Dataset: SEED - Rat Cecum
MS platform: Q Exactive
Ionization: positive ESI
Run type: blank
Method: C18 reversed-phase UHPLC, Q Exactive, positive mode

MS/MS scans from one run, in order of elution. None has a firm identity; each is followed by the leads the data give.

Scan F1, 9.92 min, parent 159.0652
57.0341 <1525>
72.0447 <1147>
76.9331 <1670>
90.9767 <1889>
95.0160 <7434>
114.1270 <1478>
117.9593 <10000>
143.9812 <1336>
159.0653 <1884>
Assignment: Best ion formula, uncertain: C7H11O4+. This scan alone may not settle the call.

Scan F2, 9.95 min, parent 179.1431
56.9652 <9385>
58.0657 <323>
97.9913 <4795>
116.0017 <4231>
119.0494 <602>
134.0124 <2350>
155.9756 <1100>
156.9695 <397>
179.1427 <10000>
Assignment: Best ion formula, uncertain: C12H19O+. This spectrum alone may not be enough to confirm it. Some main peaks are unassigned, so the spectrum may be mixed.

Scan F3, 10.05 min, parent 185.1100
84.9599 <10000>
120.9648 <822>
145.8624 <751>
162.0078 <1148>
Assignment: Reads as inorganic or metal-containing ion. This scan alone may not settle the call.

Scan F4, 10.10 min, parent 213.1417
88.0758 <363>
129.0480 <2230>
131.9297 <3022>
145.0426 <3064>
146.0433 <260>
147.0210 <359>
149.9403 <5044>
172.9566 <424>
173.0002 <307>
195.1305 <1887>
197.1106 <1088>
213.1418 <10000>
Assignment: Reads as inorganic or metal-containing ion. This scan alone may not settle the call.

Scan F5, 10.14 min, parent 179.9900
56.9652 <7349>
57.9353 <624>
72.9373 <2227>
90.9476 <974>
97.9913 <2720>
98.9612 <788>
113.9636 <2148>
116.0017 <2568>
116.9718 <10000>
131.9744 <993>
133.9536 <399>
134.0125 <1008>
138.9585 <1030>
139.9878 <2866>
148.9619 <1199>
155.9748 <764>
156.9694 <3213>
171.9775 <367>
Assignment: Reads as inorganic or metal-containing ion.

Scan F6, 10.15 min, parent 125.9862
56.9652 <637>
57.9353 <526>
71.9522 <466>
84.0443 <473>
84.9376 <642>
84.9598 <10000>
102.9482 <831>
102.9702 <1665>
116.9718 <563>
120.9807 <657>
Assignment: Reads as inorganic or metal-containing ion.

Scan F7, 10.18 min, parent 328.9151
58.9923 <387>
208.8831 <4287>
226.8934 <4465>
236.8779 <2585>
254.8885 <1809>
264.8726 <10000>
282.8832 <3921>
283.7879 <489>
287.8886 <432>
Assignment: Reads as inorganic or metal-containing ion.

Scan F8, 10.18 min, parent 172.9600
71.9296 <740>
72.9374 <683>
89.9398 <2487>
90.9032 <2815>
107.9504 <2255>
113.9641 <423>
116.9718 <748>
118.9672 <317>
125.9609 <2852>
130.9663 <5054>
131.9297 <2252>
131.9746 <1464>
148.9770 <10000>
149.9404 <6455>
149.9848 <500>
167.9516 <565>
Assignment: Reads as inorganic or metal-containing ion.

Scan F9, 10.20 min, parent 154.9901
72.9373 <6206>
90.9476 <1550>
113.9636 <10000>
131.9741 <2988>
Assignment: Reads as inorganic or metal-containing ion.

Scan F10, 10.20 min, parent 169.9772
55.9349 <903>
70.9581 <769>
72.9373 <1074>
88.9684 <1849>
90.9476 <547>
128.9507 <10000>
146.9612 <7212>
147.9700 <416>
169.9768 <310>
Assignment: Reads as inorganic or metal-containing ion.

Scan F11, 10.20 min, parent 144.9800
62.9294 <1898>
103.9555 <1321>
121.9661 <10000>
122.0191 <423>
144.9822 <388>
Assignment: Reads as inorganic or metal-containing ion.

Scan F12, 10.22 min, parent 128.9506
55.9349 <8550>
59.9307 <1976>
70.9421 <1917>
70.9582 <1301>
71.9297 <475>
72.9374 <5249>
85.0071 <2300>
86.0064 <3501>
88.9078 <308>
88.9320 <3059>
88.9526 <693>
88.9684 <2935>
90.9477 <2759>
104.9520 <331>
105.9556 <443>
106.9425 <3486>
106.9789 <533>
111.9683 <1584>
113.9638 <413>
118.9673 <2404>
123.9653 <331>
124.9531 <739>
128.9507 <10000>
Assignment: Reads as inorganic or metal-containing ion.

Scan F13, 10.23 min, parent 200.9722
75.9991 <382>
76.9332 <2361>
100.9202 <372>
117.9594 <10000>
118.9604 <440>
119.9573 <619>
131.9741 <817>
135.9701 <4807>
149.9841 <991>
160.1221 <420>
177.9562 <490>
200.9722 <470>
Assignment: Reads as inorganic or metal-containing ion.

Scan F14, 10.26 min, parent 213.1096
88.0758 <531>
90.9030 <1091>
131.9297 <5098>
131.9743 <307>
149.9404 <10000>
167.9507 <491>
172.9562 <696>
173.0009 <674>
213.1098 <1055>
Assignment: Reads as inorganic or metal-containing ion.

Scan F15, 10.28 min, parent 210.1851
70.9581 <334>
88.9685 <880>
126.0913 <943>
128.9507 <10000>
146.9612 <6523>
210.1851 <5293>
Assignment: Reads as inorganic or metal-containing ion.

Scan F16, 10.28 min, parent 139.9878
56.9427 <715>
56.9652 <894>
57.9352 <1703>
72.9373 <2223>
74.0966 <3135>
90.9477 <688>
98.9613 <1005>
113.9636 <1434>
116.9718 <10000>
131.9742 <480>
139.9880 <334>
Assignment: Reads as inorganic or metal-containing ion.

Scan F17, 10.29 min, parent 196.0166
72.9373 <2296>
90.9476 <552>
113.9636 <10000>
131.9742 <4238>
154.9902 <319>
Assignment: Reads as inorganic or metal-containing ion.

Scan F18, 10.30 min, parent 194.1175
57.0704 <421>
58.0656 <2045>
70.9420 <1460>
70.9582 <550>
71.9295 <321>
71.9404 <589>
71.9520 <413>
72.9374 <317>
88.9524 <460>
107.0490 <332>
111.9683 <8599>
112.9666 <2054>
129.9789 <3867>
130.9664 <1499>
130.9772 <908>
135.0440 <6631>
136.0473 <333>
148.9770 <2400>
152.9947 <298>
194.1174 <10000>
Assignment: C11H16NO2+; most likely C11H16NO2 as [M]+. No structure assigned. Some main peaks are unassigned, so the spectrum may be mixed.

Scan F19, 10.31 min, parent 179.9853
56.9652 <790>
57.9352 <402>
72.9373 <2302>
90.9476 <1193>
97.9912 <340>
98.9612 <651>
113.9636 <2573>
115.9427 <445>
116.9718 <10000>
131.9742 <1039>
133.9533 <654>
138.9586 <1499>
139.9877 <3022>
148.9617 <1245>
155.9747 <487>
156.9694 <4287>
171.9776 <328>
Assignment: Probably not a sample metabolite as such: iron adduct ion, FeC5H6N3O+.
